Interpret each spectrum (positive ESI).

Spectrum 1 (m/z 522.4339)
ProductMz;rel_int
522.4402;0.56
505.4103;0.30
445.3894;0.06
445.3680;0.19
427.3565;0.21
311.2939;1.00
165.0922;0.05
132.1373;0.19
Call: Mass differences fit NH3 to 505.4103. Small ions: 132.1373 C7H18NO+. Retention time: 3.8 min.

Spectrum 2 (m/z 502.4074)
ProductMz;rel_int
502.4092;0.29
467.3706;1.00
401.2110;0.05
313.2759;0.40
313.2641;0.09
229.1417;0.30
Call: Mass differences fit H2O + NH3 to 467.3706. Ion formula probably C28H56NO6+. Retention time: 3.7 min.

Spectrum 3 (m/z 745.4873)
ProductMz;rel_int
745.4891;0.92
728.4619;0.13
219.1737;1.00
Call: Mass differences fit NH3 to 728.4619. Tentatively CC(C)(C)c1cc(Cn2c(=O)n(Cc3cc(C(C)(C)C)c(O)c(C(C)(C)C)c3)c(=O)n(Cc3cc(C(C)(C)C)c(O)c(C(C)(C)C)c3)c2=O)ccc1O (C44H61N3O6, [M+NH4]+). Confidence 0.67. Retention time: 4.2 min.
Structure candidates for C44H61N3O6 [M+NH4]+, most likely first: CC(C)(C)c1cc(Cn2c(=O)n(Cc3cc(C(C)(C)C)c(O)c(C(C)(C)C)c3)c(=O)n(Cc3cc(C(C)(C)C)c(O)c(C(C)(C)C)c3)c2=O)ccc1O: 0.67; something else: 0.33

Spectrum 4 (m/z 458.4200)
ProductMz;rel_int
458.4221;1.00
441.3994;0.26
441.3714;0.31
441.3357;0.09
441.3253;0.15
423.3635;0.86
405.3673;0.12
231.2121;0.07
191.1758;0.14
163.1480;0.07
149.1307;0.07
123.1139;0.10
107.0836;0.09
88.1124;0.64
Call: Small ions: 88.1124 C5H14N+. Retention time: 4.2 min.

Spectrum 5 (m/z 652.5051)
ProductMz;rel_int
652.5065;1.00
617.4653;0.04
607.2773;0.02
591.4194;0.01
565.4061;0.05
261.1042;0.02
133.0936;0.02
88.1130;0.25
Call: Small ions: 88.1130 C5H14N+. Tentative formulas, best first: C38H71NO5P+ (score 0.13, explains 69%). Retention time: 4.3 min.

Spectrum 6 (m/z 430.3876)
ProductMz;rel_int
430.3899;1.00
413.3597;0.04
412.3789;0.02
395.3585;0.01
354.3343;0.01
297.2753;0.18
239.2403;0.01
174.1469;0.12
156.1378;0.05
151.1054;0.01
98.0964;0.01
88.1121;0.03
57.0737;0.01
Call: Mass differences fit NH3 to 413.3597, H2O to 412.3789. Ion formula C25H52NO4+; adduct and structure open. A better scan would help confirm this. Retention time: 4.0 min.

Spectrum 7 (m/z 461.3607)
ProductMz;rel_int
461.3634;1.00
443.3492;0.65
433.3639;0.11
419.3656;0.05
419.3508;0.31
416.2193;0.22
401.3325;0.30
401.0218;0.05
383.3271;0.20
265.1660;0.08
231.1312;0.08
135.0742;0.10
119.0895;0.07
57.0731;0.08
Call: Mass differences fit H2O to 443.3492, C2H2O to 419.3508. Retention time: 3.7 min.

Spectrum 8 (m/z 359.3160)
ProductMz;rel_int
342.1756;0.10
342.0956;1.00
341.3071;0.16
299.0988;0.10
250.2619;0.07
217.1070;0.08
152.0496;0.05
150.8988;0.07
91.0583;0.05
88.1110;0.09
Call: Mass differences fit H2O to 341.3071. Small ions: 88.1110 C5H14N+. Retention time: 3.7 min.

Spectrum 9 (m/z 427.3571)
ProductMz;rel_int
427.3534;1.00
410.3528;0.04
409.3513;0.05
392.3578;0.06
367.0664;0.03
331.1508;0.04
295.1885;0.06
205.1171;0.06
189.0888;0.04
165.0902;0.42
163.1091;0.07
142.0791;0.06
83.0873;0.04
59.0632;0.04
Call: Tentative formulas, best first: C29H47O2+ (score 0.32, explains 32%). Retention time: 3.8 min.

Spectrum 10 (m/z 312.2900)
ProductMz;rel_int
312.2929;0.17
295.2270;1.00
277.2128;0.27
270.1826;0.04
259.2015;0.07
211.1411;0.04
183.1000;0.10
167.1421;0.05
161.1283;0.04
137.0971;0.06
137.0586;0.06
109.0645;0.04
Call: Ion formula probably C19H38NO2+. Some main peaks are unassigned, so the spectrum may be mixed. Retention time: 4.1 min.

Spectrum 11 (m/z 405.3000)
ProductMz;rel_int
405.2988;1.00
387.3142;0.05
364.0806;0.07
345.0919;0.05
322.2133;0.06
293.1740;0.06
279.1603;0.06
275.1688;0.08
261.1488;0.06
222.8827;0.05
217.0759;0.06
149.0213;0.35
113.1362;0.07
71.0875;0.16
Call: Ion C25H41O4+, likely [M+H]+ of C25H40O4; structure open. Retention time: 4.3 min.

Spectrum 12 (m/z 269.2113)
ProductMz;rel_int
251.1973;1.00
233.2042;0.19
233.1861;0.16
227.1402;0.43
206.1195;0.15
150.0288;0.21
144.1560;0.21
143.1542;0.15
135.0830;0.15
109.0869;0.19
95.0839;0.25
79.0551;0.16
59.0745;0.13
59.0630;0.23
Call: Small ions: 79.0551 C6H7+. Retention time: 3.8 min.

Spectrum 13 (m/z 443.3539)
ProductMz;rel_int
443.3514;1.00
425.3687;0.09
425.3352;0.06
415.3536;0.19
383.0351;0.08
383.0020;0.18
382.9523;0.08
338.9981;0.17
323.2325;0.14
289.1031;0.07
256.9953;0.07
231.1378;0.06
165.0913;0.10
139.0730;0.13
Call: No annotation. Retention time: 4.3 min.

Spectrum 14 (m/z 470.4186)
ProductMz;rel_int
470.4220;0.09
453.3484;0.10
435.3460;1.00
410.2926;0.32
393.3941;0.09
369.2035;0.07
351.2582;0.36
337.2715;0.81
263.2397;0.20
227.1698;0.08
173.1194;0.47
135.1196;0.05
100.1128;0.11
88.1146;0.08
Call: Ion formula probably C28H56NO4+. A better scan would help confirm this. Some main peaks are unassigned, so the spectrum may be mixed. Retention time: 4.2 min.

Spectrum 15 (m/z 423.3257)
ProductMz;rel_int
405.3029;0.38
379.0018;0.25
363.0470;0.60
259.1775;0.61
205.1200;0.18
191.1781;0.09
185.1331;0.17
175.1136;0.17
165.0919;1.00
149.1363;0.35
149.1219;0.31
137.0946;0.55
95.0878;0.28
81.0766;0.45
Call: Ion formula probably C29H43O2+. Retention time: 4.0 min.

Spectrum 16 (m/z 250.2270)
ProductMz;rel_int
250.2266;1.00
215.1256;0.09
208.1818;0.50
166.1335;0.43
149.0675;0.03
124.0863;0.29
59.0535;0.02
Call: Mass differences fit C3H6 to 208.1818. Ion C15H28N3+, likely [M+H]+ of C15H27N3; structure open. Confidence 0.87. Retention time: 3.7 min.

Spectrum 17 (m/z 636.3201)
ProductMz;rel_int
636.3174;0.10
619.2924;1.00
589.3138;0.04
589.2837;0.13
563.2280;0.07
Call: Mass differences fit NH3 to 619.2924. Retention time: 4.2 min.

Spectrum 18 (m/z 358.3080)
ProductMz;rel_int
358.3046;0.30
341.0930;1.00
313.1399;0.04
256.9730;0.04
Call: Ion formula C22H41NNaO+; adduct and structure open. This ion alone may not settle the call. Some main peaks are unassigned, so the spectrum may be mixed. Retention time: 3.8 min.

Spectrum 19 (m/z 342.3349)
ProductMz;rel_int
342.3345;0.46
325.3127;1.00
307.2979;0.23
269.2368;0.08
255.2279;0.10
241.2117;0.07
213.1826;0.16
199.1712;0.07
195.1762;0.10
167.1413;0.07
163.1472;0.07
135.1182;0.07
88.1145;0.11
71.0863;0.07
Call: Mass differences fit H2O + NH3 to 307.2979. Ion formula probably C21H44NO2+. Confidence 0.77. Retention time: 4.0 min.

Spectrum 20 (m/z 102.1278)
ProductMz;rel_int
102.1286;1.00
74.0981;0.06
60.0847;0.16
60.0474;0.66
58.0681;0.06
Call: Ion formula probably C6H16N+. Retention time: 3.7 min.

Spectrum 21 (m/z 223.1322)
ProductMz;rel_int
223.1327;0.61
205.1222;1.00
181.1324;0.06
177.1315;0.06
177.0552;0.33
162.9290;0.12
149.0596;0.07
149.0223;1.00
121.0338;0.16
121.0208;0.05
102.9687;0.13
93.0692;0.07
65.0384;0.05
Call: Mass differences fit H2O to 205.1222. Ion formula C13H19O3+; adduct and structure open. A better scan would help confirm this. Retention time: 3.8 min.

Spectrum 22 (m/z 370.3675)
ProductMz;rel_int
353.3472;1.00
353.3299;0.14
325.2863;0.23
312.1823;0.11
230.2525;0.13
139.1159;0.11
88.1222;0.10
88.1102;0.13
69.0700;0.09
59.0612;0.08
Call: Small ions: 69.0700 C5H9+, 59.0612 C2H7N2+. Retention time: 4.0 min.

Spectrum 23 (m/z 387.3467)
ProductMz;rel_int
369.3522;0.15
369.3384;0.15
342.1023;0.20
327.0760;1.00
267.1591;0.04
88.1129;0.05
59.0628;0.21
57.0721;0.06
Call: Mass differences fit H2O to 369.3384. Ion C23H47O4+, likely [M+H]+ of C23H46O4; structure open. Some main peaks are unassigned, so the spectrum may be mixed. Retention time: 4.0 min.

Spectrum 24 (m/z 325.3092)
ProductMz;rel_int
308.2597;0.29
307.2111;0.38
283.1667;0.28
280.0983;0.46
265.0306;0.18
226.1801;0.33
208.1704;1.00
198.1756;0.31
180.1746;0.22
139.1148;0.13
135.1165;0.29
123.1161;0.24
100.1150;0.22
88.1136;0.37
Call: Ion formula probably C21H41O2+. This ion alone may not settle the call. Retention time: 4.0 min.

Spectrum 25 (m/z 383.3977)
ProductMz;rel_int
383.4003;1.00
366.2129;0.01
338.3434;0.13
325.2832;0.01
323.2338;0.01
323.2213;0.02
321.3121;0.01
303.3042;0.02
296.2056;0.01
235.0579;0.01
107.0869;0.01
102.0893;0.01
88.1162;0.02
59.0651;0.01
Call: Ion formula probably C24H51N2O+. Class: Fatty Acyls. Confidence 0.71. Retention time: 4.4 min.
Structure candidates for C24H50N2O [M+H]+, most likely first: N-[4-(dimethylamino)butyl]octadecanamide, CCCCCCCCCCCCCCCCCC(=O)NCCCCN(C)C: 0.11; N-[3-(dimethylamino)propyl]nonadecanamide, CCCCCCCCCCCCCCCCCCC(=O)NCCCN(C)C: 0.06; something else: 0.83

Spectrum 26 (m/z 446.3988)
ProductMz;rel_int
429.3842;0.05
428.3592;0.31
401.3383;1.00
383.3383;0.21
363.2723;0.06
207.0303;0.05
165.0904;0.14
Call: Ion formula probably C29H52NO2+. This ion alone may not settle the call. Retention time: 3.7 min.

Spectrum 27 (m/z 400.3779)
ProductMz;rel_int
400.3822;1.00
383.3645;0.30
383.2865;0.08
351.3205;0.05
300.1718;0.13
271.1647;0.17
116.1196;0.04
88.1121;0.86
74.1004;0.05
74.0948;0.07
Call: Ion formula probably C24H50NO3+. Confidence 0.71. Retention time: 4.2 min.
Structure candidates for C24H46O3 [M+NH4]+, most likely first: 6-hydroxyhexyl (Z)-octadec-9-enoate, CCCCCCCCC=CCCCCCCCC(=O)OCCCCCCO: 0.17; docos-13-enyl 2-hydroxyacetate, CCCCCCCCC=CCCCCCCCCCCCCOC(=O)CO: 0.08; something else: 0.75

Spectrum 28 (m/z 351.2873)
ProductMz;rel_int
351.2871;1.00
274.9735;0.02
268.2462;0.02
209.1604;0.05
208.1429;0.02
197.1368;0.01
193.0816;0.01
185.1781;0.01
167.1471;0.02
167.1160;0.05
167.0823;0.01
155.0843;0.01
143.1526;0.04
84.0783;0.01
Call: Ion formula probably C20H40NaO3+. This ion alone may not settle the call. Retention time: 3.9 min.

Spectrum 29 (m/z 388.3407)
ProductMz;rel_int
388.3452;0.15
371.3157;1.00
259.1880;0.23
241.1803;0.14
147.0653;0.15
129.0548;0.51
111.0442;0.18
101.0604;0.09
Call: Mass differences fit NH3 to 371.3157. [M+NH4]+ of C22H42O4, probably Di(2-ethylhexyl) adipate, CCCCC(CC)COC(=O)CCCCC(=O)OCC(CC)CCCC. Class: Fatty Acyls. Confidence 0.85. Retention time: 4.1 min.
Structure candidates for C22H42O4 [M+NH4]+, most likely first: Di(2-ethylhexyl) adipate, CCCCC(CC)COC(=O)CCCCC(=O)OCC(CC)CCCC: 0.85; Dioctyl adipate, CCCCCCCCOC(=O)CCCCC(=O)OCCCCCCCC: 0.07; something else: 0.08

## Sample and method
This injection: run type: pooled QC; method: positive ion mode
Dataset: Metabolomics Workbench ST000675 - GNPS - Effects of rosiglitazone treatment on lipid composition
